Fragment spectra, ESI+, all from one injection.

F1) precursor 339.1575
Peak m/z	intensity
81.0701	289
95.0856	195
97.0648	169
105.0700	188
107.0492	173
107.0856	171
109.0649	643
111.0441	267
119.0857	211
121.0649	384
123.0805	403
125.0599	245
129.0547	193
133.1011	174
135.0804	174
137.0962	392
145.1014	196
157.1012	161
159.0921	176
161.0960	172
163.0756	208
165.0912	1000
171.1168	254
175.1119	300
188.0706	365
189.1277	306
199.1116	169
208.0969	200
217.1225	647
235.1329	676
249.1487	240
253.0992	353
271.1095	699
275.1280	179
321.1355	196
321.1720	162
Fragments with one fitting formula: 171.1168 C13H15+, 165.0912 C10H13O2+, 159.0921 C10H11N2+, 157.1012 C12H13+, 145.1014 C11H13+, 137.0962 C9H13O+, 135.0804 C9H11O+, 133.1011 C10H13+, 129.0547 C6H9O3+, 125.0599 C7H9O2+, 123.0805 C8H11O+, 121.0649 C8H9O+, 119.0857 C9H11+, 111.0441 C6H7O2+, 109.0649 C7H9O+, 107.0856 C8H11+, 107.0492 C7H7O+, 105.0700 C8H9+, 97.0648 C6H9O+, 95.0856 C7H11+, 81.0701 C6H9+. No confident formula. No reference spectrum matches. Retention 6.0 min.

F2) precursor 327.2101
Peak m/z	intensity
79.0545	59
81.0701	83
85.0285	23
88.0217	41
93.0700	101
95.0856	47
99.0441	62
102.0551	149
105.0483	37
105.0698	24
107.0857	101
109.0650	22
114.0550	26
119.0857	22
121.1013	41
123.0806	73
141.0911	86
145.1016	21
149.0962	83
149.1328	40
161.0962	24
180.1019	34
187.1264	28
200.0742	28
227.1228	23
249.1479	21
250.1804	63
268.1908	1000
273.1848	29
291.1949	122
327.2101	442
Fragments with one fitting formula: 149.0962 C10H13O+, 141.0911 C8H13O2+, 123.0806 C8H11O+, 107.0857 C8H11+, 102.0551 C4H8NO2+, 99.0441 C5H7O2+, 93.0700 C7H9+, 81.0701 C6H9+, 79.0545 C6H7+. No confident formula. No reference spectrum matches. Retention 6.0 min.

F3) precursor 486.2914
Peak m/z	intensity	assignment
81.0700	94	C6H9+
83.0493	103	C5H7O+
89.0598	259	C4H9O2+
93.0699	85	C7H9+
95.0491	85	C6H7O+
99.0443	89	C5H7O2+
107.0857	128	C8H11+
109.0649	101	C7H9O+
111.0442	151	C6H7O2+
117.0547	120	C5H9O3+
119.0856	92	C9H11+
123.0805	112	C8H11O+
133.0859	218	C6H13O3+
135.0805	111	C9H11O+
155.0704	322	C8H11O3+
159.0655	164	C7H11O4+
187.0968	1000	C9H15O4+
313.1429	86
345.1326	85
345.1705	99
359.1493	87
373.1678	142
377.1595	93
387.1422	88
387.1820	116
391.1766	90
401.1599	88
405.1457	144
405.1915	154
415.1756	136
419.1783	118
423.1653	94
433.1895	223
447.3465	104
451.1545	140
451.2096	147
C21H44NO11+; most likely C21H40O11 as [M+NH4]+. No structure assigned. A better scan would help confirm this. Retention 6.0 min.

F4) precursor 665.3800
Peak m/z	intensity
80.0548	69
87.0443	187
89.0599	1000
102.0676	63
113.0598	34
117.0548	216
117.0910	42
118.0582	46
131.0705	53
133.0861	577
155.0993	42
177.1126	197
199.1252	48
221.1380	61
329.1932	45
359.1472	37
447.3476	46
Tentative composition C28H58NO16+. The selected precursor is its M+1 isotope peak. Retention 6.0 min.

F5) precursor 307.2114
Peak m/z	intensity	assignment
79.0544	47	C6H7+
81.0701	109	C6H9+
83.0493	37
85.1013	196	C6H13+
95.0856	119	C7H11+
97.0649	69	C6H9O+
99.0805	113	C6H11O+
101.0234	42	C4H5O3+
101.0598	52	C5H9O2+
105.0700	39
109.0649	43	C7H9O+
109.1013	45	C8H13+
111.0442	148	C6H7O2+
113.0598	44	C6H9O2+
113.0962	312	C7H13O+
115.0754	50	C6H11O2+
119.0856	66	C9H11+
123.0805	70	C8H11O+
125.0598	48	C7H9O2+
127.0755	55	C7H11O2+
129.0547	116	C6H9O3+
133.1013	36
137.0599	45	C8H9O2+
137.0962	56	C9H13O+
141.0910	65	C8H13O2+
155.1068	125	C9H15O2+
159.0654	73	C7H11O4+
161.1326	57	C12H17+
175.1483	94	C13H19+
177.1275	131	C12H17O+
179.1431	50	C12H19O+
193.1588	465	C13H21O+
203.1433	57	C14H19O+
221.1539	1000	C14H21O2+ loss of CH10O4
239.1644	187	C14H23O3+ loss of CH8O3
253.1799	133	C15H25O3+ loss of 3 H2O
Tentative composition C15H31O6+. This ion alone may not settle the call. Retention 6.0 min.

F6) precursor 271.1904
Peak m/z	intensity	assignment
81.0701	341	C6H9+
85.1014	500	C6H13+
93.0701	327	C7H9+
95.0495	198	C6H7O+
95.0857	408	C7H11+
97.0648	249	C6H9O+
105.0699	371	C8H9+
107.0856	362	C8H11+
109.0650	355	C7H9O+
109.1014	252	C8H13+
111.0443	372	C6H7O2+
113.0961	581	C7H13O+
119.0856	433	C9H11+
121.1015	283	C9H13+
123.0805	372	C8H11O+
127.0755	228	C7H11O2+
133.1012	594	C10H13+
137.0600	242	C8H9O2+
137.0961	224	C9H13O+
147.0802	262	C10H11O+
147.1169	317	C11H15+
151.0753	227
155.1066	248	C9H15O2+
161.0961	378
165.0912	360
175.1122	266	C12H15O+ loss of C3H12O3
179.1066	304
193.0869	312
193.1222	341	C12H17O2+ loss of C3H10O2
193.1589	549	C13H21O+ loss of C2H6O3
207.1008	205
221.1184	219
221.1537	1000	C14H21O2+ loss of CH6O2
235.1323	239
236.1365	299
253.1405	213
C15H27O4+; most likely C15H26O4 as [M+H]+. No structure assigned. Retention 6.1 min.

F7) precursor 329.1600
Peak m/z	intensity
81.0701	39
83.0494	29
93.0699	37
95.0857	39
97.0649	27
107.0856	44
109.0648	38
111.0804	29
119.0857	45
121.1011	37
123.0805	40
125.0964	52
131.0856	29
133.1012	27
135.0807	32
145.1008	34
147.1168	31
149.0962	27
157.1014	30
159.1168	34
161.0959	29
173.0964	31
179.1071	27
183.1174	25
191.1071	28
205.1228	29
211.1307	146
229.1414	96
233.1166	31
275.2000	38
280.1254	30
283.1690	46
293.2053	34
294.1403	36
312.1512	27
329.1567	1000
Mass differences fit C6H12O6 to 149.0962. Fragments with one fitting formula: 159.1168 C12H15+, 149.0962 C10H13O+, 147.1168 C11H15+, 145.1008 C11H13+, 135.0807 C9H11O+, 133.1012 C10H13+, 131.0856 C10H11+, 125.0964 C8H13O+, 123.0805 C8H11O+, 121.1011 C9H13+, 119.0857 C9H11+, 111.0804 C7H11O+, 109.0648 C7H9O+, 107.0856 C8H11+, 97.0649 C6H9O+, 95.0857 C7H11+, 93.0699 C7H9+, 83.0494 C5H7O+, 81.0701 C6H9+. No confident formula. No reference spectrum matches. Retention 6.1 min.

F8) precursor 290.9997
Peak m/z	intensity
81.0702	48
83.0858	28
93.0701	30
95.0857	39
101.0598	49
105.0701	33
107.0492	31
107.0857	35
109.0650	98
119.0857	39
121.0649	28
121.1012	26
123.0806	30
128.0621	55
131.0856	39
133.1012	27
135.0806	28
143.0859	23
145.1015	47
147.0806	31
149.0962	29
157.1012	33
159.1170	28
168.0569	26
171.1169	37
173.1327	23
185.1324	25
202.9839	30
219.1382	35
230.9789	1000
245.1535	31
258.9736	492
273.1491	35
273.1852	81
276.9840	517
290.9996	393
Mass differences fit CH4O to 258.9736, C2H4O2 to 230.9789. Candidate ion formulas, none certain: C10H11O6S2+ 0.18. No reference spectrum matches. Retention 6.1 min.

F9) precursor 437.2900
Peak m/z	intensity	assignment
81.0702	119	C6H9+
83.0494	83	C5H7O+
87.0443	157	C4H7O2+
89.0598	1000
93.0700	92	C7H9+
95.0490	79	C6H7O+
95.0857	77	C7H11+
99.0804	129	C6H11O+
107.0856	98	C8H11+
109.0647	108	C7H9O+
119.0856	68	C9H11+
121.0651	72	C8H9O+
121.1014	100	C9H13+
123.0804	91	C8H11O+
127.0756	64	C7H11O2+
133.0861	679
135.0804	79	C9H11O+
145.1014	86	C11H13+
157.1013	66	C12H13+
159.1170	76	C12H15+
161.0968	73	C11H13O+
171.1169	66	C13H15+
177.1131	134
215.1075	72	C14H15O2+
239.1457	91
253.1229	68
283.1727	69
291.1969	74
299.1278	79
313.1432	80
316.1357	85
327.1593	82
355.1535	78
373.1636	95
401.1510	71
419.1636	376
Tentative composition C25H41O6+. A better scan would help confirm this. Retention 6.1 min.

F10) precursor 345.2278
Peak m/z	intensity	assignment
79.0545	50	C6H7+
81.0701	141	C6H9+
93.0700	99	C7H9+
95.0492	246	C6H7O+
95.0856	77	C7H11+
97.0648	64	C6H9O+
99.0806	81	C6H11O+
105.0700	60	C8H9+
107.0856	71	C8H11+
109.0649	466	C7H9O+
119.0857	69	C9H11+
121.0649	88	C8H9O+
121.1012	107	C9H13+
123.0805	384	C8H11O+
125.0962	50	C8H13O+
127.0754	110	C7H11O2+
131.0856	77	C10H11+
133.1012	61	C10H13+
135.0804	53	C9H11O+
137.0962	52	C9H13O+
139.1119	57	C9H15O+
145.1012	67	C11H13+
149.0962	93	C10H13O+
153.0910	62	C9H13O2+
159.1170	86	C12H15+
161.0962	59	C11H13O+
177.1275	90	C12H17O+
195.1383	51	C12H19O2+
219.1382	77
221.1538	95
223.1329	66
237.1482	254
255.1748	56	C18H23O+ loss of H10O5
273.1849	223	C18H25O2+ loss of H8O4
291.1954	1000	C18H27O3+ loss of 3 H2O
309.2061	83	C18H29O4+ loss of 2 H2O
Tentatively delta14-9-PhytoF, CCC(O)C=CC(O)C1CC(O)C(CCCCCCCC(=O)O)O1 or a related isomer (C18H32O6, [M+H]+). Retention 6.1 min.
Possible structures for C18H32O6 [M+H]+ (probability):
- delta14-9-PhytoF, CCC(O)C=CC(O)C1CC(O)C(CCCCCCCC(=O)O)O1 8%
- FA 18:2+4O, CCC(O)C1CC(O)C(C=CC(O)CCCCCCCC(=O)O)O1 5%
- delta14-10-PhytoF, CCC(O)C=CC1OC(C(O)CCCCCCCC(=O)O)CC1O 4%
- other 83%

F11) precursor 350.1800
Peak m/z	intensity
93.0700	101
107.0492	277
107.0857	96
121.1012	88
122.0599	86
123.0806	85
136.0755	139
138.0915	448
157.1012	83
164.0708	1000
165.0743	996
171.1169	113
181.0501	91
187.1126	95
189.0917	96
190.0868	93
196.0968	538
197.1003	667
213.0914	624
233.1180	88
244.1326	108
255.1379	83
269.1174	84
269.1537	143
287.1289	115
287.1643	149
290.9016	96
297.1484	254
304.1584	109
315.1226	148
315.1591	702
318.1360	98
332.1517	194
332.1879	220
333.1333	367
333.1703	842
Fragments with one fitting formula: 171.1169 C13H15+, 157.1012 C12H13+, 138.0915 C8H12NO+, 136.0755 C8H10NO+, 123.0806 C8H11O+, 122.0599 C7H8NO+, 121.1012 C9H13+, 107.0857 C8H11+, 107.0492 C7H7O+, 93.0700 C7H9+. No confident formula. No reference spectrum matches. Retention 6.1 min.

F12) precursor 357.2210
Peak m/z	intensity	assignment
79.0545	21	C6H7+
81.0701	13	C6H9+
83.0857	15	C6H11+
88.0217	78	C3H6NS+
93.0700	17	C7H9+
97.0648	15	C6H9O+
99.0918	19	C5H11N2+
105.0482	207	C3H9N2S+
105.0701	10	C8H9+
107.0856	101	C8H11+
109.0652	8	C7H9O+
109.1012	10	C8H13+
111.0441	8
125.0597	11	C7H9O2+
125.0962	28	C8H13O+
130.0322	16	C5H8NOS+
133.0793	12	C5H13N2S+
135.0805	11	C9H11O+
142.0325	21	C6H8NOS+
143.0706	16	C7H11O3+
149.0418	9	C9H9S+
153.0913	24	C9H13O2+
153.1389	22	C9H17N2+
159.0479	9	C7H11O2S+
159.0806	9	C11H11O+
166.0688	9	C9H12NS+
184.0428	15	C8H10NO2S+
184.0790	16	C9H14NOS+
187.0787	9	C9H15O2S+
187.1267	34	C9H19N2S+
202.0533	27	C8H12NO3S+
212.0741	25	C10H14NO2S+
230.0848	164	C10H16NO3S+
275.1425	57	C12H23N2O3S+ loss of C6H10
312.1621	20	C16H26NO3S+ loss of C2H7N
357.2213	1000	C18H33N2O3S+ precursor
C18H33N2O3S+; most likely C18H32N2O3S as [M+H]+. No structure assigned. Retention 6.1 min.

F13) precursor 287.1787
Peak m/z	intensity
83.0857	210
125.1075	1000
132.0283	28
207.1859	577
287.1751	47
Candidate ion formulas, none certain: C14H27N2O2S+ 0.56. Top candidate: [M+H]+ of C14H26N2O2S. Under C14H27N2O2S+: main product ions: 207.1859 C13H23N2+, 125.1075 C7H13N2+, 83.0857 C6H11+. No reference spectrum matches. Retention 6.1 min.

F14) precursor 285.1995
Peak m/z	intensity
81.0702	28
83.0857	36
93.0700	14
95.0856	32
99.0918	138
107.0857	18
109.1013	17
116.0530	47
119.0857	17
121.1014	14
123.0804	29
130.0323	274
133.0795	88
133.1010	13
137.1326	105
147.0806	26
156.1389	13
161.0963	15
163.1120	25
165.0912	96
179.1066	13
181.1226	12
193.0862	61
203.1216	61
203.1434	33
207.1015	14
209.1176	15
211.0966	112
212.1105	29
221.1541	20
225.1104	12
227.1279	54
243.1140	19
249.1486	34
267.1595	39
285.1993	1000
Fragments with one fitting formula: 137.1326 C10H17+, 123.0804 C8H11O+, 121.1014 C9H13+, 109.1013 C8H13+, 107.0857 C8H11+, 99.0918 C5H11N2+, 95.0856 C7H11+, 93.0700 C7H9+, 83.0857 C6H11+, 81.0702 C6H9+. No confident formula. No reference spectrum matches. Retention 6.1 min.

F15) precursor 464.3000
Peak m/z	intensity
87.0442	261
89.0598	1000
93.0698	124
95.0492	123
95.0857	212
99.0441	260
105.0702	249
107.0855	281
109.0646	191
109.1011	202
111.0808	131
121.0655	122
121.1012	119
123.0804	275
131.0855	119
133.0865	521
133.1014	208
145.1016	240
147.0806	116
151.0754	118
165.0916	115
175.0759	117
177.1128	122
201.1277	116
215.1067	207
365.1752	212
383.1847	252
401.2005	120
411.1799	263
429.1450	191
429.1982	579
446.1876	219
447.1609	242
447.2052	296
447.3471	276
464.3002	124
Fragments with one fitting formula: 165.0916 C10H13O2+, 145.1016 C11H13+, 133.1014 C10H13+, 133.0865 C6H13O3+, 131.0855 C10H11+, 123.0804 C8H11O+, 121.1012 C9H13+, 111.0808 C7H11O+, 109.1011 C8H13+, 109.0646 C7H9O+, 107.0855 C8H11+, 105.0702 C8H9+, 99.0441 C5H7O2+, 95.0857 C7H11+, 95.0492 C6H7O+, 93.0698 C7H9+, 89.0598 C4H9O2+, 87.0442 C4H7O2+. No confident formula. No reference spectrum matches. Retention 6.1 min.

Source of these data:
Source given for the study: environmental samples
Mass spectrometer: Q Exactive
Extract: solid-phase extraction (PPL)
Setting: coral reef, Moorea
Material: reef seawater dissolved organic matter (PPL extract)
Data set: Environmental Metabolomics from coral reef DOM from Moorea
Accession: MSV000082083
